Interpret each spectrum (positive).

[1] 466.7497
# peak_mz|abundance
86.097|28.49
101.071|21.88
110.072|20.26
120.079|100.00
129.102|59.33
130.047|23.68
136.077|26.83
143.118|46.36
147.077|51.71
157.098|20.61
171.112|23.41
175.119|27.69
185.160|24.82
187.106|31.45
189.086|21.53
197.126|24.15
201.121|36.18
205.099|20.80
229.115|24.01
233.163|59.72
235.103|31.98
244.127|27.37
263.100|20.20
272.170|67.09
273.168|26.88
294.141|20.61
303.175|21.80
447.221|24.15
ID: Small ions: 143.118 C7H15N2O+, 129.102 C6H13N2O+, 101.071 C4H9N2O+, 86.097 C5H12N+. Often a marker: 86.097 (leucine or isoleucine immonium); isomers are possible. Formula: undetermined. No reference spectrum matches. Elutes at 3.0 min.

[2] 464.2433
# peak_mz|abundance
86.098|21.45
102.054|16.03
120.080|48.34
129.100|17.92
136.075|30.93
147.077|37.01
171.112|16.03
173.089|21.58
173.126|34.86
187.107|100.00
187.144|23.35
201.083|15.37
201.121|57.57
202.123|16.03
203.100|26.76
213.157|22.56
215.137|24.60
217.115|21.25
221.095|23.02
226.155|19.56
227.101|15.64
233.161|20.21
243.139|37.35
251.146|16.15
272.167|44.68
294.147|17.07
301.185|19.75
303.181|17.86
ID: Small ions: 120.080 C8H10N+, 102.054 C4H8NO2+. Often a marker: 120.080 (phenylalanine immonium); isomers are possible. Formula: undetermined. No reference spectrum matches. Elutes at 3.0 min.

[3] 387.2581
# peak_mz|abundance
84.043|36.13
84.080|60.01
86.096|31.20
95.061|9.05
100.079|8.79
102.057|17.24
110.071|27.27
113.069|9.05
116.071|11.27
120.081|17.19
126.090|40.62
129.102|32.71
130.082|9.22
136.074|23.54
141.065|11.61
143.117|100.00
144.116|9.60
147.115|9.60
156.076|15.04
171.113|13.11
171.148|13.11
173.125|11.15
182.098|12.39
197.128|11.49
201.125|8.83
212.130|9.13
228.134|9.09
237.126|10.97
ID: Small ions: 129.102 C6H13N2O+, 120.081 C8H10N+, 116.071 C5H10NO2+, 95.061 C5H7N2+, 86.096 C5H12N+, 84.080 C5H10N+. Often a marker: 120.081 (phenylalanine immonium), 86.096 (leucine or isoleucine immonium), 84.080 (lysine or pipecolate immonium); isomers are possible. Formula: undetermined. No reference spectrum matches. Elutes at 3.0 min.

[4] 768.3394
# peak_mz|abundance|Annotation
129.102|16.63|C6H13N2O+
157.095|13.70|
201.087|27.44|
201.122|25.17|C9H17N2O3+
219.098|32.15|
229.116|16.85|
237.123|100.00|C12H17N2O3+
240.132|17.58|C11H18N3O3+
258.145|23.89|
265.117|80.57|
268.124|13.02|C7H18N5O6+
277.103|16.02|
286.139|48.90|
293.109|31.88|C9H17N4O7+
369.178|21.84|
374.203|22.06|
394.169|20.23|
397.173|13.96|
415.183|18.90|
451.182|42.02|
504.237|42.46|
522.254|51.66|
523.254|14.31|
532.243|23.61|
550.251|32.81|
551.244|18.46|
679.296|17.52|C30H43N6O12+ (loss of C3H7NO2)
768.344|30.49|C33H50N7O14+ (precursor)
ID: Likely formula C33H49N7O14 ([M+H]+, ion C33H50N7O14+). Elutes at 3.0 min.
Structure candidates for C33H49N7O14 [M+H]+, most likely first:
  0.19 CC(NC(=O)C(CCC(=O)O)NC(=O)C(NC(=O)CNC(=O)C(CCC(=O)O)NC(=O)C(Cc1ccc(O)cc1)NC(=O)C(N)C(C)O)C(C)C)C(=O)O (in silico)
  0.81 something else

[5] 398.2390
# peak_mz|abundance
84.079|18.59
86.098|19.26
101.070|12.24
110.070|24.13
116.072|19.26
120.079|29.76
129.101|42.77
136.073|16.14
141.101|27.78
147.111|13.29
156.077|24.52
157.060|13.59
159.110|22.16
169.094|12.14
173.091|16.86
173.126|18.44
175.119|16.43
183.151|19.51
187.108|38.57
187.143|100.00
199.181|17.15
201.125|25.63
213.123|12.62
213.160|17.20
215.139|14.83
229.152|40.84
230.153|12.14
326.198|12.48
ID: Small ions: 101.070 C4H9N2O+, 84.079 C5H10N+. Often a marker: 84.079 (lysine or pipecolate immonium); isomers are possible. Formula: undetermined. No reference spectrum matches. Elutes at 3.0 min.

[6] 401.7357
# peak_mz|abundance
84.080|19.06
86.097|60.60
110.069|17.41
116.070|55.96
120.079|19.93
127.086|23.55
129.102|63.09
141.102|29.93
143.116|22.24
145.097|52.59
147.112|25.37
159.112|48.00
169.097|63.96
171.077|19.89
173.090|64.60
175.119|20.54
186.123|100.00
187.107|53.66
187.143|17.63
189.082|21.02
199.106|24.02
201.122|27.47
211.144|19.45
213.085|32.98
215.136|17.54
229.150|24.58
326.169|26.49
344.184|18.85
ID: Small ions: 147.112 C6H15N2O2+, 116.070 C5H10NO2+, 86.097 C5H12N+, 84.080 C5H10N+. Often a marker: 86.097 (leucine or isoleucine immonium), 84.080 (lysine or pipecolate immonium); isomers are possible. Formula: undetermined. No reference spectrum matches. Elutes at 3.0 min.

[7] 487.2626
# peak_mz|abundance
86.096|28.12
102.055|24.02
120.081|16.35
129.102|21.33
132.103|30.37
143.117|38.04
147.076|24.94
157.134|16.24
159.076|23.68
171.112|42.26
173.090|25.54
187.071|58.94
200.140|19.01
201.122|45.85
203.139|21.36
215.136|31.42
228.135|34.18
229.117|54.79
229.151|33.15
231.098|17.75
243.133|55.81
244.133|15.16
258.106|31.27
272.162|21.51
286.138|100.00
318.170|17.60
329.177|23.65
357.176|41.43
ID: Small ions: 120.081 C8H10N+, 102.055 C4H8NO2+, 86.096 C5H12N+. Often a marker: 120.081 (phenylalanine immonium), 86.096 (leucine or isoleucine immonium); isomers are possible. Formula: undetermined. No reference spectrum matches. Elutes at 3.0 min.

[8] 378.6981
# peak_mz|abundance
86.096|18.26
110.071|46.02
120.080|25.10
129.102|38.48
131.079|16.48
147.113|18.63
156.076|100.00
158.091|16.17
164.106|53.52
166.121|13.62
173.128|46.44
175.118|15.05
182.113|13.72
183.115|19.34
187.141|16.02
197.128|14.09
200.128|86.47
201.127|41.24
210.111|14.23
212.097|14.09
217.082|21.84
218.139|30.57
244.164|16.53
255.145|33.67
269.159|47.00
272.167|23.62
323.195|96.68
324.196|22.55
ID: Small ions: 120.080 C8H10N+, 86.096 C5H12N+. Often a marker: 120.080 (phenylalanine immonium), 86.096 (leucine or isoleucine immonium); isomers are possible. Formula: undetermined. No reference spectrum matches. Elutes at 3.0 min.

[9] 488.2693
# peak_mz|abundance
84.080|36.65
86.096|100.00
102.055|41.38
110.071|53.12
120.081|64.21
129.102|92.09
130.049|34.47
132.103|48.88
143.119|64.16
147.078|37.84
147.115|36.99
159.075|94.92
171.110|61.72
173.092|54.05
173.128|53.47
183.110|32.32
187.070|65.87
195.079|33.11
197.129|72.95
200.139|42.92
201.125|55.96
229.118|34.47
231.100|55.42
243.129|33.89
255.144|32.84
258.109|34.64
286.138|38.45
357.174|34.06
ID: Small ions: 120.081 C8H10N+, 102.055 C4H8NO2+, 86.096 C5H12N+, 84.080 C5H10N+. Often a marker: 120.081 (phenylalanine immonium), 86.096 (leucine or isoleucine immonium), 84.080 (lysine or pipecolate immonium); isomers are possible. Formula: undetermined. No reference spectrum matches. Elutes at 3.0 min.

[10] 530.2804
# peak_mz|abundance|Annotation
84.043|23.24|
86.097|54.98|C5H12N+
102.056|22.85|C4H8NO2+
129.100|42.58|
130.086|43.87|C6H12NO2+
141.101|100.00|C7H13N2O+
147.113|58.79|C6H15N2O2+
157.096|43.58|C7H13N2O2+
169.097|71.68|C8H13N2O2+
169.134|88.53|C9H17N2O+
171.113|25.20|C8H15N2O2+
183.113|27.37|C9H15N2O2+
185.093|69.68|C8H13N2O3+
186.123|37.74|C8H16N3O2+
187.107|31.10|C8H15N2O3+
197.127|55.18|C10H17N2O2+
201.123|45.43|C9H17N2O3+
203.102|88.23|C8H15N2O4+
214.117|78.66|C9H16N3O3+
215.139|33.79|C10H19N2O3+
217.117|34.67|C9H17N2O4+
229.153|92.43|
231.093|63.09|C4H15N4O7+
246.178|26.76|
301.151|22.68|
311.171|27.98|
314.139|25.32|
342.132|30.49|C16H22O8+•
ID: Likely formula C23H39N5O9 ([M+H]+, ion C23H40N5O9+). A better scan would help confirm this. Elutes at 3.0 min.

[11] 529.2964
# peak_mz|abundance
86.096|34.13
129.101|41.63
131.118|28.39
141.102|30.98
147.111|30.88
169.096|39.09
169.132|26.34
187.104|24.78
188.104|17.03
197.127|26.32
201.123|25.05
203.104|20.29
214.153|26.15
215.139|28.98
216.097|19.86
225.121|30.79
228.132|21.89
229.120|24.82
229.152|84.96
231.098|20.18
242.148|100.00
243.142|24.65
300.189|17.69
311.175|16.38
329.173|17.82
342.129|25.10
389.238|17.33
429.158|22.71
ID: Small ions: 147.111 C6H15N2O2+, 141.102 C7H13N2O+, 131.118 C6H15N2O+, 86.096 C5H12N+. Often a marker: 86.096 (leucine or isoleucine immonium); isomers are possible. Formula: undetermined. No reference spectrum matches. Elutes at 3.1 min.

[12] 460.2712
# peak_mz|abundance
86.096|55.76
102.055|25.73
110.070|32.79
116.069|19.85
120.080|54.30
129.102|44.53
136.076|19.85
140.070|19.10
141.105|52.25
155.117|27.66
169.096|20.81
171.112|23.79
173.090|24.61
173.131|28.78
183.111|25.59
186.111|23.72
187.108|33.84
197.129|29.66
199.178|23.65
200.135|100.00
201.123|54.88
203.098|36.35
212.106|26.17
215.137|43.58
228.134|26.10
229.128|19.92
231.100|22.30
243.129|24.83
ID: Small ions: 136.076 C8H10NO+, 102.055 C4H8NO2+, 86.096 C5H12N+. Often a marker: 136.076 (tyrosine immonium); isomers are possible. Formula: undetermined. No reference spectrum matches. Elutes at 3.1 min.

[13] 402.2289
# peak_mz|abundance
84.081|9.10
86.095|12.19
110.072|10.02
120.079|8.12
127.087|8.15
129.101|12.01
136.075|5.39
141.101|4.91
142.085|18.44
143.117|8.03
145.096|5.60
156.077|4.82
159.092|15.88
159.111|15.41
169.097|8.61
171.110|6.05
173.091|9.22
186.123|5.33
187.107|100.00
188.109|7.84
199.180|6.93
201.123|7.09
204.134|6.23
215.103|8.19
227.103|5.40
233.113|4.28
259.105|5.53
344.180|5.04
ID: Small ions: 86.095 C5H12N+, 84.081 C5H10N+. Formula: undetermined. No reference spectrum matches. Elutes at 3.1 min.

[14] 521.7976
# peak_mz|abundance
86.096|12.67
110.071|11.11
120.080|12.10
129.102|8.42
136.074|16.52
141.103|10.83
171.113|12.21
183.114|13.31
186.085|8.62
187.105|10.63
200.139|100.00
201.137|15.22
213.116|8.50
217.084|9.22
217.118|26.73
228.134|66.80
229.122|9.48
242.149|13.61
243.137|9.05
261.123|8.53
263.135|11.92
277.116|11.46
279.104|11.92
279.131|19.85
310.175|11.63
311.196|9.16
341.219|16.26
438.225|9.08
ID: Small ions: 141.103 C7H13N2O+, 86.096 C5H12N+. Formula: undetermined. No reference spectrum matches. Elutes at 3.1 min.

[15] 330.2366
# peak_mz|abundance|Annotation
84.081|36.62|C5H10N+
86.095|10.55|C5H12N+
102.054|20.63|C4H8NO2+
103.050|8.66|C3H7N2O2+
110.070|100.00|C5H8N3+
111.053|12.92|
112.082|11.42|
113.067|8.90|
120.079|48.34|C8H10N+
129.067|12.29|
129.104|21.89|
130.069|10.39|
132.083|11.50|
136.072|25.51|C3H10N3O3+ (loss of C13H22O)
141.104|8.27|
146.113|9.53|
156.077|28.10|C6H10N3O2+ (loss of C10H22O2)
157.095|11.02|C7H13N2O2+ (loss of C9H19NO2)
159.093|10.47|
172.073|8.19|
173.129|14.65|C8H17N2O2+ (loss of C8H15NO2)
183.125|8.74|
185.090|13.31|C8H13N2O3+ (loss of C8H19NO)
185.167|9.21|
187.114|7.64|
209.093|8.74|
234.117|7.32|
251.152|7.87|
ID: Ion formula probably C16H32N3O4+. This spectrum alone may not be enough to confirm it. Elutes at 3.1 min.

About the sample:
Species: Mus musculus
Mass spectrometer: maXis
Preparation in this study: Frozen tissue extracted with methanol-water (7:3), sulfadimethoxine internal standard; reverse phase C18 LC, ESI positive, maXis Impact HD QTOF.
Background: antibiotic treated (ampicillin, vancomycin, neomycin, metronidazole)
Treatment: vehicle gavage
Method: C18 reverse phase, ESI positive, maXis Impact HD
Extract: methanol-water (7:3)
Health: healthy
Material: duodenum
Title: Antibiotic Mice All Tissue
